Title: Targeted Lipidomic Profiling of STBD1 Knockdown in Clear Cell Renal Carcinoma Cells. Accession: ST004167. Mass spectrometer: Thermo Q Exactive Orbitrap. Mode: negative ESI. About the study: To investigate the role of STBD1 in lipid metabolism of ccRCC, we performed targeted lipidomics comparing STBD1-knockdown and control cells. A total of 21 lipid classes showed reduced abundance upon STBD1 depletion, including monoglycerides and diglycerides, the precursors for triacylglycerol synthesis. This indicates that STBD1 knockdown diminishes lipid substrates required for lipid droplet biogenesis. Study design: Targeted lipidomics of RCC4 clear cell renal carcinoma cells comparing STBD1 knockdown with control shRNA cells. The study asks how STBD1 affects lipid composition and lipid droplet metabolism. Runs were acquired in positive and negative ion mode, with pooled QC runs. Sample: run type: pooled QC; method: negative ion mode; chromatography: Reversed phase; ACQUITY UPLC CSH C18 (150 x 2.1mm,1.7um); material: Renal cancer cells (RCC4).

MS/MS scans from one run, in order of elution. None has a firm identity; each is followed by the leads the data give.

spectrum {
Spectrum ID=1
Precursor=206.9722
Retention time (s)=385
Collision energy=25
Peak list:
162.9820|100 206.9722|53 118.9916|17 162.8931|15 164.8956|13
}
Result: Likely inorganic or metal-containing ion. (p = 0.80)

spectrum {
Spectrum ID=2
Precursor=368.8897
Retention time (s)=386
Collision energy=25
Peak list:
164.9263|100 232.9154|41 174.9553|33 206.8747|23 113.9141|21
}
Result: Likely inorganic or metal-containing ion. (p = 0.65)

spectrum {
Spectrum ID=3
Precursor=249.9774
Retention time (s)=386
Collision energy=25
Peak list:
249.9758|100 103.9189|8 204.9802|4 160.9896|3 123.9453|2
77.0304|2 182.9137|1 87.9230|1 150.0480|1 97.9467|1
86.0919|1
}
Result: Likely inorganic or metal-containing ion. (p = 0.80)

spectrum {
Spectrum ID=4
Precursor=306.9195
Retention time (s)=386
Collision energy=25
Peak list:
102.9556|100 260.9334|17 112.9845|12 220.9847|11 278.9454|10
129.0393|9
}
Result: Likely inorganic or metal-containing ion. (p = 0.80)

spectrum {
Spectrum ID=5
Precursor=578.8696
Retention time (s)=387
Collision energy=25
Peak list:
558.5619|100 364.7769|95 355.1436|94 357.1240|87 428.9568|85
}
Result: Likely inorganic or metal-containing ion. (p = 0.65)

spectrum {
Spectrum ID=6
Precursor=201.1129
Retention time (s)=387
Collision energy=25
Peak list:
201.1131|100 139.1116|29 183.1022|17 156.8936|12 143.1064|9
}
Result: Ion formula probably C10H17O4-. A better scan would help confirm this.

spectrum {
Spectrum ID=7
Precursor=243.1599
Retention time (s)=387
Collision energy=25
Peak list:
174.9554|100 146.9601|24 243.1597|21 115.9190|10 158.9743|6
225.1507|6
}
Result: Ion formula probably C13H23O4-. Much of the strong signal is not assigned to this ion. The spectrum may be mixed.

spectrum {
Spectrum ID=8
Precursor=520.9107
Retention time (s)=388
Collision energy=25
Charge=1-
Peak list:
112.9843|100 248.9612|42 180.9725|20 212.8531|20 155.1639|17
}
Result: Likely inorganic or metal-containing ion. (p = 0.65)

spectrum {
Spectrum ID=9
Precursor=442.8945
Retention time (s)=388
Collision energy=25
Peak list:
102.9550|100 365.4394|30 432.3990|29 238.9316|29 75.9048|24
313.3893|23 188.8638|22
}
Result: Likely inorganic or metal-containing ion. (p = 0.65)

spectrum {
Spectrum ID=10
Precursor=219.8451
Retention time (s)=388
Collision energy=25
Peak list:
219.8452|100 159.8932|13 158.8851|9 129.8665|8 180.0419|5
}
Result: Likely inorganic or metal-containing ion. (p = 0.65)

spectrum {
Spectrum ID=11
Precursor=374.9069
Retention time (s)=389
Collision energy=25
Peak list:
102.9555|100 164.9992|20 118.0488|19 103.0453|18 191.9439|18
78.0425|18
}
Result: Likely salt cluster ion: C5H5O10ClNa5-. A better scan would help confirm this. (p = 0.95)

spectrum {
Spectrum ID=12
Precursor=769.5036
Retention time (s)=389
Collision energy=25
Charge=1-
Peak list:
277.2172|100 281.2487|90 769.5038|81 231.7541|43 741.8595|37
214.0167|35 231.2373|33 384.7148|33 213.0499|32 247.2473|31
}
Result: Ion formula probably C42H74O10P-.

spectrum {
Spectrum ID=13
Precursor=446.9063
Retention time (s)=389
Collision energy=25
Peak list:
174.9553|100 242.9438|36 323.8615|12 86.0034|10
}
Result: Likely inorganic or metal-containing ion. A better scan would help confirm this. (p = 0.78)

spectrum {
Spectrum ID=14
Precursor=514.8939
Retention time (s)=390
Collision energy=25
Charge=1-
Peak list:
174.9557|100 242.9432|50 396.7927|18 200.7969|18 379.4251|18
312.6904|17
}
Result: Likely inorganic or metal-containing ion. (p = 0.65)

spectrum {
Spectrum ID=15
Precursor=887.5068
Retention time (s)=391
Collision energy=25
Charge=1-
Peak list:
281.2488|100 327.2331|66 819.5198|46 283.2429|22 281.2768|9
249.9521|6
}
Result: Ion formula probably C47H77NaO12P-.
Peak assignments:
- 819.5198 C46H76O10P- loss of CHNaO2
- 327.2331 C22H31O2-
- 283.2429 C21H31-
- 281.2488 C18H33O2-
